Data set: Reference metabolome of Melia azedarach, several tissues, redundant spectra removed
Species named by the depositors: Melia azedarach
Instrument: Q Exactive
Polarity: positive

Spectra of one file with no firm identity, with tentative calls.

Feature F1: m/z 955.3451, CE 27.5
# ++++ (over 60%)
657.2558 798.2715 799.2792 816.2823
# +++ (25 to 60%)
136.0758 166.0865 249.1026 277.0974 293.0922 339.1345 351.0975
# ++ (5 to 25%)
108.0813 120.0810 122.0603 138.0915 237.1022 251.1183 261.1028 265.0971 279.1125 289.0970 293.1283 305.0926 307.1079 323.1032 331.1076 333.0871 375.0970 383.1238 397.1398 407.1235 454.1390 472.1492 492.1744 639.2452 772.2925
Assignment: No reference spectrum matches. Formula: undetermined. By mass alone: 138.0915 C8H12NO+, 136.0758 C8H10NO+, 122.0603 C7H8NO+, 120.0810 C8H10N+, 108.0813 C7H10N+. Possible markers: 136.0758 (tyrosine immonium).

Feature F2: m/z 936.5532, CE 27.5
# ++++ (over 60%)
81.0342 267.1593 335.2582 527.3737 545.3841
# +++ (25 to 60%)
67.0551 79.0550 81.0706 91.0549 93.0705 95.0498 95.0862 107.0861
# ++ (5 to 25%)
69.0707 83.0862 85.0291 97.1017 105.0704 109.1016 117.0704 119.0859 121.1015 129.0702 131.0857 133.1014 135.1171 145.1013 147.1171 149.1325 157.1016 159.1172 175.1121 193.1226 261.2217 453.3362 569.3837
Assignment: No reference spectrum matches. Formula: undetermined. By mass alone: 159.1172 C12H15+, 157.1016 C12H13+, 149.1325 C11H17+, 147.1171 C11H15+, 145.1013 C11H13+, 135.1171 C10H15+, 133.1014 C10H13+, 131.0857 C10H11+, 129.0702 C10H9+, 121.1015 C9H13+, 119.0859 C9H11+, 117.0704 C9H9+, 109.1016 C8H13+, 107.0861 C8H11+, 105.0704 C8H9+, 97.1017 C7H13+, 95.0862 C7H11+, 95.0498 C6H7O+, 93.0705 C7H9+, 91.0549 C7H7+, 85.0291 C4H5O2+, 83.0862 C6H11+, 81.0706 C6H9+, 81.0342 C5H5O+, 79.0550 C6H7+. Possible markers: 91.0549 (benzyl or tropylium).

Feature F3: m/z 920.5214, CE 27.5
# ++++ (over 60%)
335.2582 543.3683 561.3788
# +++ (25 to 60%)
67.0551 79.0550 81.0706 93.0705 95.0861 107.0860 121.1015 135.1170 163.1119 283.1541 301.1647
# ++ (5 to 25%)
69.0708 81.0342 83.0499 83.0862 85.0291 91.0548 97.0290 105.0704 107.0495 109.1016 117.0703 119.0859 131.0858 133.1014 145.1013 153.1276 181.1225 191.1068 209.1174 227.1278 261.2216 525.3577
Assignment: Ion formula probably C45H78NO18+. Estimated probability 0.63.
Assigned peaks: 67.0551: C5H7+; 69.0708: C5H9+; 79.0550: C6H7+; 81.0342: C5H5O+; 81.0706: C6H9+; 83.0499: C5H7O+; 83.0862: C6H11+; 85.0291: C4H5O2+; 91.0548: C7H7+; 93.0705: C7H9+; 95.0861: C7H11+; 97.0290: C5H5O2+; 105.0704: C8H9+; 107.0495: C7H7O+; 107.0860: C8H11+; 109.1016: C8H13+; 117.0703: C9H9+; 119.0859: C9H11+; 121.1015: C9H13+; 131.0858: C10H11+; 133.1014: C10H13+; 135.1170: C10H15+; 145.1013: C11H13+; 153.1276: C10H17O+; 163.1119: C11H15O+; 181.1225: C11H17O2+; 191.1068: C12H15O2+; 209.1174: C12H17O3+; 227.1278: C12H19O4+; 261.2216: C18H29O+; 283.1541: C15H23O5+; 301.1647: C15H25O6+; 335.2582: C21H35O3+; 543.3683: C33H51O6+; 561.3788: C33H53O7+

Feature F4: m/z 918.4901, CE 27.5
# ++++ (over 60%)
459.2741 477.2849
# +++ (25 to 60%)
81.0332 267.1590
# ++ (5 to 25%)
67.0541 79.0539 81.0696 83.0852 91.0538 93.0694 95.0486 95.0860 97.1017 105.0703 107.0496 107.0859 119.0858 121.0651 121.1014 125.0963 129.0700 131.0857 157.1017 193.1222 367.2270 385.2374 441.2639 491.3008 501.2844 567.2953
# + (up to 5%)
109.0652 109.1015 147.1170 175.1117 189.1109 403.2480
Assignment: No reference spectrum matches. Formula: undetermined. By mass alone: 157.1017 C12H13+, 131.0857 C10H11+, 129.0700 C10H9+, 125.0963 C8H13O+, 121.1014 C9H13+, 121.0651 C8H9O+, 119.0858 C9H11+, 107.0859 C8H11+, 107.0496 C7H7O+, 105.0703 C8H9+, 97.1017 C7H13+, 95.0860 C7H11+, 81.0696 C6H9+, 79.0539 C6H7+, 67.0541 C5H7+.

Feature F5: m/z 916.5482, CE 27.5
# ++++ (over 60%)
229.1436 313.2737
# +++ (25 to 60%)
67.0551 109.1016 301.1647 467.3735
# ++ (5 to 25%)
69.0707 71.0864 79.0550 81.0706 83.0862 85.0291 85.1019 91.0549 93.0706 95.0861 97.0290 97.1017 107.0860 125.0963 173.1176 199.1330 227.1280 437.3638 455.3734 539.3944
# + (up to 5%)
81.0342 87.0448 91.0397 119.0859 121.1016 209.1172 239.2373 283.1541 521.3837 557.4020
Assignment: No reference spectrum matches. Formula: undetermined. By mass alone: 173.1176 C9H17O3+, 125.0963 C8H13O+, 109.1016 C8H13+, 107.0860 C8H11+, 97.1017 C7H13+, 97.0290 C5H5O2+, 95.0861 C7H11+, 93.0706 C7H9+, 91.0549 C7H7+, 85.1019 C6H13+, 85.0291 C4H5O2+, 83.0862 C6H11+, 81.0706 C6H9+, 79.0550 C6H7+.

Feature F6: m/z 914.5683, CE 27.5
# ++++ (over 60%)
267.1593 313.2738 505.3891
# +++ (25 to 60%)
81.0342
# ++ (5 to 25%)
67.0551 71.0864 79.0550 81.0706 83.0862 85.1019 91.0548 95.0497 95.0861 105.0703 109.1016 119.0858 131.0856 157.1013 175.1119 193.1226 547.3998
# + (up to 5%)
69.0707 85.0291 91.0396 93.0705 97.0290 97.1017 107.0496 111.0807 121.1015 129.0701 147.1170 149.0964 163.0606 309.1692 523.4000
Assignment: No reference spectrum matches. Formula: undetermined. By mass alone: 157.1013 C12H13+, 131.0856 C10H11+, 119.0858 C9H11+, 109.1016 C8H13+, 105.0703 C8H9+, 95.0861 C7H11+, 95.0497 C6H7O+, 91.0548 C7H7+, 85.1019 C6H13+, 83.0862 C6H11+, 81.0706 C6H9+, 81.0342 C5H5O+, 79.0550 C6H7+.

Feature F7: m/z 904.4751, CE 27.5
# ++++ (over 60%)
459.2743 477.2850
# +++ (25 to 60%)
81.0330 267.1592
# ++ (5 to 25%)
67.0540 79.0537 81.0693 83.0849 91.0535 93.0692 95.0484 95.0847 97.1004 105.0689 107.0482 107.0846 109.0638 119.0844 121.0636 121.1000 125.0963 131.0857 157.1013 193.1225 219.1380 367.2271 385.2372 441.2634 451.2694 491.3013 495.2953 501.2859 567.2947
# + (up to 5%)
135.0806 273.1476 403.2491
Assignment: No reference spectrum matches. Formula: undetermined. By mass alone: 157.1013 C12H13+, 131.0857 C10H11+, 125.0963 C8H13O+, 67.0540 C5H7+.

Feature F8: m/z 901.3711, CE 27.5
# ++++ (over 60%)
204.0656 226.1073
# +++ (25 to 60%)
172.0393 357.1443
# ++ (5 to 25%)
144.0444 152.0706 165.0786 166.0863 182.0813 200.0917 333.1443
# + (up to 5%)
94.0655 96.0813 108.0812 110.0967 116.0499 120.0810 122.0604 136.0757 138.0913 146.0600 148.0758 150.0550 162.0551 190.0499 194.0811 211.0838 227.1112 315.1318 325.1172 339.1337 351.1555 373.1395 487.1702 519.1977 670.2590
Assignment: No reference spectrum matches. Formula: undetermined. By mass alone: 152.0706 C8H10NO2+, 144.0444 C9H6NO+.

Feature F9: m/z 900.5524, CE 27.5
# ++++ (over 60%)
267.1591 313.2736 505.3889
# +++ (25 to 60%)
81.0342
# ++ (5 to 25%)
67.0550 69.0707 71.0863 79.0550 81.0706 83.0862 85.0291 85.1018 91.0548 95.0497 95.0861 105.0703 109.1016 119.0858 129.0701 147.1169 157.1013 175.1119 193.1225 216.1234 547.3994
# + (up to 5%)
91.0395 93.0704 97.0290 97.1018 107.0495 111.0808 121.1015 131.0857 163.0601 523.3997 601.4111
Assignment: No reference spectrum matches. Formula: undetermined. By mass alone: 157.1013 C12H13+, 147.1169 C11H15+, 129.0701 C10H9+, 119.0858 C9H11+, 109.1016 C8H13+, 105.0703 C8H9+, 95.0861 C7H11+, 95.0497 C6H7O+, 91.0548 C7H7+, 85.1018 C6H13+, 85.0291 C4H5O2+, 83.0862 C6H11+, 81.0706 C6H9+, 81.0342 C5H5O+, 79.0550 C6H7+.

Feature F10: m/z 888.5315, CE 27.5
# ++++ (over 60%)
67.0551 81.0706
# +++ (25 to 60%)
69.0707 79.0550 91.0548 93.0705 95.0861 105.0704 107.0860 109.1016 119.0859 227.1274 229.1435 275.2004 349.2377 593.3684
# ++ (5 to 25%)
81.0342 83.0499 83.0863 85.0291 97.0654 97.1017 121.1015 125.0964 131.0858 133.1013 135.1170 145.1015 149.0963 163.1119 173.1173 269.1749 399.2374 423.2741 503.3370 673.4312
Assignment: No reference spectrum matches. Formula: undetermined. By mass alone: 173.1173 C9H17O3+, 163.1119 C11H15O+, 149.0963 C10H13O+, 145.1015 C11H13+, 135.1170 C10H15+, 133.1013 C10H13+, 131.0858 C10H11+, 125.0964 C8H13O+, 121.1015 C9H13+, 119.0859 C9H11+, 109.1016 C8H13+, 107.0860 C8H11+, 105.0704 C8H9+, 97.1017 C7H13+, 97.0654 C6H9O+, 95.0861 C7H11+, 93.0705 C7H9+, 91.0548 C7H7+, 85.0291 C4H5O2+, 83.0499 C5H7O+, 81.0706 C6H9+, 81.0342 C5H5O+, 79.0550 C6H7+. Possible markers: 91.0548 (benzyl or tropylium).

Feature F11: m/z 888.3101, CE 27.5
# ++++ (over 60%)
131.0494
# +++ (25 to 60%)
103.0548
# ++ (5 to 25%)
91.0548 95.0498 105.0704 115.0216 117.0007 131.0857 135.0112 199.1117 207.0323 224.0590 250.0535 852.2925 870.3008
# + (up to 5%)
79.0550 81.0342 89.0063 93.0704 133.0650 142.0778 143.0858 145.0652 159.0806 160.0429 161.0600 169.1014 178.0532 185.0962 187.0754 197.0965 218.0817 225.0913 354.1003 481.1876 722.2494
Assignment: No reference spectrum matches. Formula: undetermined. By mass alone: 131.0857 C10H11+, 105.0704 C8H9+, 103.0548 C8H7+, 95.0498 C6H7O+, 91.0548 C7H7+.

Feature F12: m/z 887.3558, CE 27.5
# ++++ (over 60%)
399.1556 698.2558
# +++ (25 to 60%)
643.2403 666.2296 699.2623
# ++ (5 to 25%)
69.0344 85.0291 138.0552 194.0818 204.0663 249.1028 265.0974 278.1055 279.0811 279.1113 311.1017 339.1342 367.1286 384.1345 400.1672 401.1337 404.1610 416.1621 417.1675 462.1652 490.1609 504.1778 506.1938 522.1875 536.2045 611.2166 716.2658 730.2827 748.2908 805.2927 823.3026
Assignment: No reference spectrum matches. Formula: undetermined. By mass alone: 138.0552 C7H8NO2+, 85.0291 C4H5O2+.

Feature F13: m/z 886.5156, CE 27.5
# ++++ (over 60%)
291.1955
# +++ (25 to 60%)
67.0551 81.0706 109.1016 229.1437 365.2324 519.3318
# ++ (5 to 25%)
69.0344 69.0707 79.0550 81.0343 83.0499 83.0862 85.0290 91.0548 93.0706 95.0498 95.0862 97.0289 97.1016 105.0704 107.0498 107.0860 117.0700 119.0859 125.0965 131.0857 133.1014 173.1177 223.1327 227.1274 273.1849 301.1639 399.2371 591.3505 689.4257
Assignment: Likely formula C45H72O16 ([M+NH4]+, ion C45H76NO16+). Estimated probability 0.81.
Assigned peaks: 67.0551: C5H7+; 69.0344: C4H5O+; 69.0707: C5H9+; 79.0550: C6H7+; 81.0343: C5H5O+; 81.0706: C6H9+; 83.0499: C5H7O+; 83.0862: C6H11+; 85.0290: C4H5O2+; 91.0548: C7H7+; 93.0706: C7H9+; 95.0498: C6H7O+; 95.0862: C7H11+; 97.0289: C5H5O2+; 97.1016: C7H13+; 105.0704: C8H9+; 107.0498: C7H7O+; 107.0860: C8H11+; 109.1016: C8H13+; 117.0700: C9H9+; 119.0859: C9H11+; 125.0965: C8H13O+; 131.0857: C10H11+; 133.1014: C10H13+; 173.1177: C9H17O3+; 223.1327: C13H19O3+; 229.1437: C12H21O4+; 273.1849: C18H25O2+; 291.1955: C18H27O3+; 365.2324: C21H33O5+; 519.3318: C30H47O7+; 689.4257: C39H61O10+

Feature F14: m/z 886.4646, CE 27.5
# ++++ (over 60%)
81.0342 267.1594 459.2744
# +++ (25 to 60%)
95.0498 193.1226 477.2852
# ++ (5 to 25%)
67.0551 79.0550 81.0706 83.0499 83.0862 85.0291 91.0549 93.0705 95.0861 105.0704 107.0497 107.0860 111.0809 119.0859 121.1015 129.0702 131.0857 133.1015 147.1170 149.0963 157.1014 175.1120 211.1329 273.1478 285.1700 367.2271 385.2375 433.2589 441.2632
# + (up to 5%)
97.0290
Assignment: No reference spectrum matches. Formula: undetermined. By mass alone: 157.1014 C12H13+, 149.0963 C10H13O+, 147.1170 C11H15+, 133.1015 C10H13+, 131.0857 C10H11+, 129.0702 C10H9+, 121.1015 C9H13+, 119.0859 C9H11+, 111.0809 C7H11O+, 107.0860 C8H11+, 107.0497 C7H7O+, 105.0704 C8H9+, 95.0861 C7H11+, 95.0498 C6H7O+, 93.0705 C7H9+, 91.0549 C7H7+, 85.0291 C4H5O2+, 83.0862 C6H11+, 83.0499 C5H7O+, 81.0706 C6H9+, 81.0342 C5H5O+, 79.0550 C6H7+. Possible markers: 91.0549 (benzyl or tropylium).

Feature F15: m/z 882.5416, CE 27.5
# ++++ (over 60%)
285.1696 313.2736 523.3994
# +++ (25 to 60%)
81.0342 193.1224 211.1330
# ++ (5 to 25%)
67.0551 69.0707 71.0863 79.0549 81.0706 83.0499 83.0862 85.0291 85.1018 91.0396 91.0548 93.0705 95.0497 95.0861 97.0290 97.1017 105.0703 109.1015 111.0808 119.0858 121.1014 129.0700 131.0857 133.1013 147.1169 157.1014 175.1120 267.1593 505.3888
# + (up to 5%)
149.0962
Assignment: Likely formula C43H76O17 ([M+NH4]+, ion C43H80NO17+). Estimated probability 0.81.
Assigned peaks: 67.0551: C5H7+; 69.0707: C5H9+; 71.0863: C5H11+; 79.0549: C6H7+; 81.0342: C5H5O+; 81.0706: C6H9+; 83.0499: C5H7O+; 83.0862: C6H11+; 85.0291: C4H5O2+; 85.1018: C6H13+; 91.0396: C3H7O3+; 91.0548: C7H7+; 93.0705: C7H9+; 95.0497: C6H7O+; 95.0861: C7H11+; 97.0290: C5H5O2+; 97.1017: C7H13+; 105.0703: C8H9+; 109.1015: C8H13+; 111.0808: C7H11O+; 119.0858: C9H11+; 121.1014: C9H13+; 129.0700: C10H9+; 131.0857: C10H11+; 133.1013: C10H13+; 147.1169: C11H15+; 149.0962: C10H13O+; 157.1014: C12H13+; 175.1120: C12H15O+; 193.1224: C12H17O2+; 211.1330: C12H19O3+; 267.1593: C15H23O4+; 285.1696: C15H25O5+; 313.2736: C19H37O3+; 505.3888: C31H53O5+; 523.3994: C31H55O6+

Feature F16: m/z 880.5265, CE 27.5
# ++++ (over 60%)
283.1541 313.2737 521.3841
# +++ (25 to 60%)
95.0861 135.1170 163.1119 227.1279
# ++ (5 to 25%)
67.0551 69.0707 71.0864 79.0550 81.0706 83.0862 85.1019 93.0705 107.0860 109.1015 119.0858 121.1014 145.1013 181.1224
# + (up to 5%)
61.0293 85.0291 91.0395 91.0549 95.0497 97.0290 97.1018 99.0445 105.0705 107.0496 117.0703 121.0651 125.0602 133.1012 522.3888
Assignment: Likely formula C43H74O17 ([M+NH4]+, ion C43H78NO17+). Estimated probability 0.76.
Assigned peaks: 67.0551: C5H7+; 69.0707: C5H9+; 71.0864: C5H11+; 79.0550: C6H7+; 81.0706: C6H9+; 83.0862: C6H11+; 85.1019: C6H13+; 93.0705: C7H9+; 95.0861: C7H11+; 107.0496: C7H7O+; 107.0860: C8H11+; 109.1015: C8H13+; 119.0858: C9H11+; 121.1014: C9H13+; 135.1170: C10H15+; 145.1013: C11H13+; 163.1119: C11H15O+; 181.1224: C11H17O2+; 227.1279: C12H19O4+; 283.1541: C15H23O5+; 313.2737: C19H37O3+; 521.3841: C31H53O6+
